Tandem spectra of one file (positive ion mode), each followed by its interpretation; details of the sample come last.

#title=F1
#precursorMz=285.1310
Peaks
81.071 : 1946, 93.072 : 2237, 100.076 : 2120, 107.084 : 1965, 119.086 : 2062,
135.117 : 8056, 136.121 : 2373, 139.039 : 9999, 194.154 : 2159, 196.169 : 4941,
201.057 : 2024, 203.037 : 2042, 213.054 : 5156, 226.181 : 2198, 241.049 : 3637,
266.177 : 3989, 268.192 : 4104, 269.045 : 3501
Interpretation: Fragments with one fitting formula: 135.117 C10H15+, 119.086 C9H11+, 100.076 C5H10NO+, 81.071 C6H9+. Formula: undetermined. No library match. Retention 3.4 min.

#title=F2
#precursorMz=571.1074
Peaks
139.039 : 7153 "C7H7O3+", 140.042 : 670, 151.038 : 5678 "C8H7O3+", 153.019 : 2319 "C7H5O4+", 163.038 : 2176,
181.050 : 670 "C9H9O4+", 191.035 : 707 "C10H7O4+", 205.051 : 1223 "C11H9O4+", 239.054 : 794, 251.054 : 9999,
252.059 : 1618, 263.056 : 4118 "C13H11O6+", 264.059 : 777, 297.074 : 1444, 301.071 : 4582 "C16H13O6+",
302.073 : 867, 401.087 : 5986 "C20H17O9+ (loss of C7H6O5)", 402.091 : 1728
Interpretation: C27H23O14+; most likely C27H22O14 as [M+H]+. No structure assigned. Likely class: Flavonoids. Retention 3.5 min.

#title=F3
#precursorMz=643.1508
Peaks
139.038 : 1360, 219.018 : 719, 237.029 : 902, 255.037 : 604 "C7H11O10+", 261.031 : 810,
270.040 : 458, 303.050 : 9999 "C15H11O7+", 304.051 : 1529, 305.056 : 668, 319.046 : 7348 "C15H11O8+",
320.050 : 1039, 325.058 : 4184, 326.062 : 723, 365.074 : 1080 "C13H17O12+", 383.083 : 792 "C13H19O13+",
406.084 : 1561, 481.097 : 737 "C21H21O13+ (loss of C6H10O5)", 509.117 : 920 "C19H25O16+ (loss of C8H6O2)"
Interpretation: C27H31O18+; most likely C27H30O18 as [M+H]+. No structure assigned. Likely class: Flavonoids. Retention 3.6 min.

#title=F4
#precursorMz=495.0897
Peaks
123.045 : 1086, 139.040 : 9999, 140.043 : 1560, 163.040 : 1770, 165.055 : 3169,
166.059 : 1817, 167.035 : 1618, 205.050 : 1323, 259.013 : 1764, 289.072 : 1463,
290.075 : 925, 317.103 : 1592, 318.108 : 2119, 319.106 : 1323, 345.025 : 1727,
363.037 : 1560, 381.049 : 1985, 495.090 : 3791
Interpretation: Fragments with one fitting formula: 139.040 C7H7O3+. Candidate ion formulas, none certain: C12H25N4O13P2+ 0.17. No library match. Retention 3.7 min.

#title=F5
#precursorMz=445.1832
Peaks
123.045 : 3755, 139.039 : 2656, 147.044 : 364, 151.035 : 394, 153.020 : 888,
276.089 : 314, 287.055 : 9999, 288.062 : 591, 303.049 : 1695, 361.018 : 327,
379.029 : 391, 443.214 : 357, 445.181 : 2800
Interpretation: Fragments with one fitting formula: 139.039 C7H7O3+, 123.045 C7H7O2+. Formula: undetermined. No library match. Retention 4.1 min.

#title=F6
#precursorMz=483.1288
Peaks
139.040 : 9999 "C7H7O3+", 140.043 : 893, 145.028 : 799 "C9H5O2+", 151.039 : 417 "C8H7O3+", 163.040 : 701 "C9H7O3+",
177.055 : 1706 "C10H9O3+", 289.070 : 1321 "C15H13O6+ (loss of C10H10O4)"
Interpretation: Tentatively Epigallocatechin-3-O-ferulate, COc1cc(C=CC(=O)OC2Cc3c(O)cc(O)cc3OC2c2cc(O)c(O)c(O)c2)ccc1O or a related isomer (C25H22O10, [M+H]+). Likely class: Flavonoids. Retention 4.2 min.
Structure candidates for C25H22O10 [M+H]+, most likely first: Epigallocatechin-3-O-ferulate, COc1cc(C=CC(=O)OC2Cc3c(O)cc(O)cc3OC2c2cc(O)c(O)c(O)c2)ccc1O: 0.36; something else: 0.64

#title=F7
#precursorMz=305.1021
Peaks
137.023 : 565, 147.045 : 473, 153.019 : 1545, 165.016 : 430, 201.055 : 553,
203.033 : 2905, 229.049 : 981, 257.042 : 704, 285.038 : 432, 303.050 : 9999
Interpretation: [M+H]+ of C16H16O6; best candidate, uncertain: Oxypeucedanin, CC(C)(O)C(O)COc1c2ccoc2cc2oc(=O)ccc12. Some main peaks are unassigned, so the spectrum may be mixed. Retention 4.6 min.

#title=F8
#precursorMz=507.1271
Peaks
131.048 : 1687 "C7H8NaO+", 135.046 : 640, 137.133 : 494 "C10H17+", 163.039 : 5820 "C9H7O3+", 164.045 : 863,
179.032 : 854 "C7H8NaO4+", 185.021 : 1056 "C9H6NaO3+", 197.045 : 1198 "C9H9O5+", 203.143 : 502 "C14H19O+", 241.038 : 588,
327.085 : 1490 "C16H16NaO6+ (loss of C9H8O4)", 345.094 : 9999 "C16H18NaO7+ (loss of C9H6O3)", 346.097 : 2147, 359.086 : 451, 377.083 : 1163 "C16H18NaO9+ (loss of C9H6O)",
489.113 : 1030, 490.124 : 593, 507.126 : 6503 "C25H24NaO10+ (precursor)"
Interpretation: Tentatively O=C(C=Cc1ccccc1)OC1CC(O)(C(=O)O)CC(OC(=O)C=Cc2ccc(O)c(O)c2)C1O or a related isomer (C25H24O10, [M+Na]+). Likely class: Organooxygen compounds. Retention 4.9 min.
Structure candidates for C25H24O10 [M+Na]+, most likely first: O=C(C=Cc1ccccc1)OC1CC(O)(C(=O)O)CC(OC(=O)C=Cc2ccc(O)c(O)c2)C1O: 0.20; O=C(C=Cc1ccccc1)OC1CC(O)(C(=O)O)CC(O)C1OC(=O)C=Cc1ccc(O)c(O)c1 (in silico): 0.04; something else: 0.76

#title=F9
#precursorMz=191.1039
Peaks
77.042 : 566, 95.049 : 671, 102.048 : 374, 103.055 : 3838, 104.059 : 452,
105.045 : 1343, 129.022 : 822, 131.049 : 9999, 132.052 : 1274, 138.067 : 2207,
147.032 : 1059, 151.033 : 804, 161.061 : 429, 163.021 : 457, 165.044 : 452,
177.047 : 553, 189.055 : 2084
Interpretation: Formula: undetermined. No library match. Retention 5.4 min.

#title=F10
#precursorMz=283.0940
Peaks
91.056 : 431, 103.054 : 529 "C8H7+ (loss of C7H9NaO4)", 119.050 : 399, 131.050 : 1628 "C9H7O+ (loss of C6H9NaO3)", 147.044 : 5366 "C9H7O2+ (loss of C6H9NaO2)",
159.045 : 1699 "C10H7O2+ (loss of C5H9NaO2)", 175.040 : 426 "C10H7O3+ (loss of C5H9NaO)", 191.063 : 480, 202.028 : 431, 203.034 : 9999 "C11H7O4+ (loss of C4H9Na)",
283.095 : 5434 "C15H16NaO4+ (precursor)"
Interpretation: C15H16NaO4+; most likely C15H16O4 as [M+Na]+. No structure assigned. A better scan would help confirm this. Retention 5.4 min.
Structure candidates for C15H16O4 [M+Na]+, most likely first: Auraptenol, C=C(C)C(O)Cc1c(OC)ccc2ccc(=O)oc12: 0.07; Meranzin, COc1ccc2ccc(=O)oc2c1CC1OC1(C)C: 0.06; something else: 0.87

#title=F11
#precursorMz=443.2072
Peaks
81.073 : 681, 95.089 : 560, 123.045 : 1181 "C7H7O2+", 133.027 : 659, 139.039 : 8173 "C7H7O3+",
151.039 : 9999 "C8H7O3+", 152.046 : 577, 153.053 : 928, 163.040 : 1296 "C9H7O3+", 169.048 : 621,
181.050 : 1577 "C9H9O4+", 189.055 : 736 "C11H9O3+", 193.048 : 928, 223.062 : 577, 259.059 : 621,
301.069 : 1434, 319.081 : 6572 "C16H15O7+ (loss of C9H16)", 320.080 : 879
Interpretation: C25H31O7+; most likely C25H30O7 as [M+H]+. No structure assigned. Retention 5.5 min.

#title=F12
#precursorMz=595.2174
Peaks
139.039 : 9999 "C7H7O3+", 140.044 : 520, 151.039 : 1468 "C8H7O3+", 153.019 : 2619 "C7H5O4+", 163.039 : 1695 "C9H7O3+",
175.038 : 699, 181.050 : 389, 183.030 : 463 "C8H7O5+", 205.049 : 509, 275.164 : 1145 "C17H23O3+",
289.070 : 3444 "C15H13O6+", 289.145 : 1003 "C17H21O4+", 290.075 : 788, 291.050 : 1094 "C14H11O7+", 301.070 : 2595 "C16H13O6+",
302.072 : 442, 319.080 : 2761, 320.082 : 371
Interpretation: Tentatively CC(C)=CCCC(C)=CCc1c(O)cc(O)c2c1OC(c1cc(O)c(O)c(O)c1)C(OC(=O)c1cc(O)c(O)c(O)c1)C2 or a related isomer (C32H34O11, [M+H]+). Retention 5.6 min.
Structure candidates for C32H34O11 [M+H]+, most likely first: CC(C)=CCCC(C)=CCc1c(O)cc(O)c2c1OC(c1cc(O)c(O)c(O)c1)C(OC(=O)c1cc(O)c(O)c(O)c1)C2: 0.11; something else: 0.89

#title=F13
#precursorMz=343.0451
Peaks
242.020 : 675, 270.015 : 509, 282.015 : 680, 284.030 : 659, 285.040 : 3601 "C15H9O6+ (loss of C2H2O2)",
298.008 : 901, 299.017 : 903, 300.023 : 506, 310.010 : 904, 312.026 : 1420,
312.997 : 4514, 313.033 : 5454 "C16H9O7+ (loss of CH2O)", 314.002 : 903, 314.035 : 866, 327.014 : 2284,
328.021 : 9999, 329.025 : 1376, 343.045 : 9994 "C17H11O8+ (precursor)"
Interpretation: [M+H]+ of C17H10O8; best candidate, uncertain: COc1cc2c(=O)oc3c4c(cc5c(=O)oc(c1OC)c2c35)OCO4. Retention 5.7 min.
Structure candidates for C17H10O8 [M+H]+, most likely first: COc1cc2c(=O)oc3c4c(cc5c(=O)oc(c1OC)c2c35)OCO4: 0.51; something else: 0.49

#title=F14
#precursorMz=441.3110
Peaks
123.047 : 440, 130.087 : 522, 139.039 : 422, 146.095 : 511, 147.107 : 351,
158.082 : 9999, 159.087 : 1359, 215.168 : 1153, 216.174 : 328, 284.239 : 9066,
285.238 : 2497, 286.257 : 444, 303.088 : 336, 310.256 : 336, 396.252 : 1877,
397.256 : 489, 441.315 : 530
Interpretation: Neutral losses: C2H7N to 396.252. Fragments with one fitting formula: 158.082 C7H12NO3+. Candidate ion formulas, none certain: C27H41N2O3+ 0.38. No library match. Retention 5.8 min.

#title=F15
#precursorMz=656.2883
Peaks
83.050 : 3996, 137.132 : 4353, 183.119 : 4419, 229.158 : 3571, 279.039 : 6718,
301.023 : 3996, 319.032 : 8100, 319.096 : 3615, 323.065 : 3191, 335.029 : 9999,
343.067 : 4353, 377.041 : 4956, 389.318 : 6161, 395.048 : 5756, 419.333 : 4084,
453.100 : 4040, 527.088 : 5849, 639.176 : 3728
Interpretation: Fragments with one fitting formula: 137.132 C10H17+, 83.050 C5H7O+. Formula: undetermined. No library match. Retention 6.0 min.

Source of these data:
Source given for the study: food metagenome
MS platform: maXis
Sample: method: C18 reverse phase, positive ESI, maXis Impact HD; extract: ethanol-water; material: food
Study: GFOP - Food - Plate1-26;28
Accession: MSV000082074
